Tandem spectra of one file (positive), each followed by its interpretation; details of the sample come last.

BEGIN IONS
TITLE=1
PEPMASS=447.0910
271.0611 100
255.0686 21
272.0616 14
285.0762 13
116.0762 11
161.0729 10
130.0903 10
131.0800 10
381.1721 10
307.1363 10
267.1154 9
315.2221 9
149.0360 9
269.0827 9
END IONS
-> Mass differences fit C6H8O6 to 271.0611. No formula scored well. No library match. Retention time: 3.8 min.

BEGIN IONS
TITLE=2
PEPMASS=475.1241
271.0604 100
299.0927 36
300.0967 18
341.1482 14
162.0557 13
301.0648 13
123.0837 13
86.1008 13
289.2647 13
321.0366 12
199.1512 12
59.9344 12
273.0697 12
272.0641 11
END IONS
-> Mass differences fit C6H8O6 to 299.0927. No formula scored well. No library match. Retention time: 4.3 min.

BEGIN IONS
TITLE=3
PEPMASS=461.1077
285.0756 100 C16H13O5+ (C6H8O6 lost)
286.0785 25
287.0914 21 C16H15O5+ (C6H6O6 lost)
167.0368 20
270.0700 16
147.0466 15
130.0539 11
201.1675 10
270.0496 9
177.1252 9
107.0877 9
133.1063 9
134.8202 8
239.1406 8
END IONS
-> Likely formula C22H20O11 ([M+H]+, ion C22H21O11+). Confidence 0.80. Retention time: 4.7 min.

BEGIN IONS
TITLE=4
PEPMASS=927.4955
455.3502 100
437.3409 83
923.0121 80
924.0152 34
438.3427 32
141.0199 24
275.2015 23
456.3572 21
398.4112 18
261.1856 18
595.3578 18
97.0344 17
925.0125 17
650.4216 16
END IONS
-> Composition C47H75O18+; not identified further. Some main peaks are unassigned, so the spectrum may be mixed. Retention time: 5.0 min.

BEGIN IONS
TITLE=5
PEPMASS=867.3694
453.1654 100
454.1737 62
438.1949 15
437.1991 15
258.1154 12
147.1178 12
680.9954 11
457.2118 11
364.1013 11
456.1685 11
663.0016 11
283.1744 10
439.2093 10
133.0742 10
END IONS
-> Small ions: 147.1178 C11H15+. No formula scored well. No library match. Retention time: 6.1 min.

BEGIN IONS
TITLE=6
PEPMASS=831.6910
184.0754 100 C12H10NO+
831.6880 15 precursor
425.2121 12
170.1426 7
287.1352 7 C9H24N2O6P+
133.0856 7
175.1019 7
227.1287 7 C12H19O4+
534.2609 7
237.1436 6
185.1803 6
366.2247 6
117.1025 6 C5H13N2O+
208.0108 6
END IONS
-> Best ion formula, uncertain: C47H96N2O7P+. Retention time: 8.0 min.

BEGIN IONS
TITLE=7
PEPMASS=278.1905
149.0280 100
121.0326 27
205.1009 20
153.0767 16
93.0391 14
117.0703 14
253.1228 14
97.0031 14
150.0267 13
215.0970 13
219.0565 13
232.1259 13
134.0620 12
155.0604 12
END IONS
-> Small ions: 117.0703 C9H9+. No formula scored well. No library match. Retention time: 8.1 min.

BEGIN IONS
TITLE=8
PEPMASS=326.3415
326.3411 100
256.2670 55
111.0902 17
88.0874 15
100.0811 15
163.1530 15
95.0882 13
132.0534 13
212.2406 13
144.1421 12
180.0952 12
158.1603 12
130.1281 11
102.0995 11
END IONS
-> Best ion formula, uncertain: C21H44NO+. This scan alone may not settle the call. Some main peaks are unassigned, so the spectrum may be mixed. Retention time: 9.7 min.

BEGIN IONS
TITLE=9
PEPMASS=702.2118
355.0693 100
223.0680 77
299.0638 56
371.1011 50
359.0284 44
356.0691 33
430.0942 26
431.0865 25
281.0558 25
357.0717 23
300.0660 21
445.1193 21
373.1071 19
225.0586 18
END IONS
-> Reads as siloxane background ion. This scan alone may not settle the call. Confidence 0.93. Retention time: 10.2 min.

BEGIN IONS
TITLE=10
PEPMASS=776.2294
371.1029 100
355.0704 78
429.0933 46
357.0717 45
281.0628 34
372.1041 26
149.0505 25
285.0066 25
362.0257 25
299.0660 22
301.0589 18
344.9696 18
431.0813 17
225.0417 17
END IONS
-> Reads as siloxane background ion. This scan alone may not settle the call. Confidence 0.80. Retention time: 10.9 min.

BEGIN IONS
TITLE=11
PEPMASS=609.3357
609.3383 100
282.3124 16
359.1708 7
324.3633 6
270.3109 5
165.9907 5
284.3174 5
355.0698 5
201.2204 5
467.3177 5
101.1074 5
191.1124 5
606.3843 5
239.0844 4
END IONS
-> Small ions: 101.1074 C5H13N2+. No formula scored well. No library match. Retention time: 12.6 min.

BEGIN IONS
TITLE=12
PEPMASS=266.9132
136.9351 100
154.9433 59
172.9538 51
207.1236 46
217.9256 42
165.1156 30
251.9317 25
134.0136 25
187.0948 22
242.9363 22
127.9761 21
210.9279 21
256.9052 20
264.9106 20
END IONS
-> Reads as inorganic or metal-containing ion. Confidence 0.65. Retention time: 13.5 min.

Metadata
Organism or sample type: Mus musculus
Acquired on: maXis
Preparation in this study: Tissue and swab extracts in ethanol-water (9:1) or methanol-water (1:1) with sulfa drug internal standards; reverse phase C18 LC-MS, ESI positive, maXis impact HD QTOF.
This injection: sex: female; extract: ethanol-water (9:1); genotype: germ free; method: extraction ethanol-water (9:1); C18 positive ESI; health: healthy
Title: 3D Germ Free and Specific Pathogen Free Mice
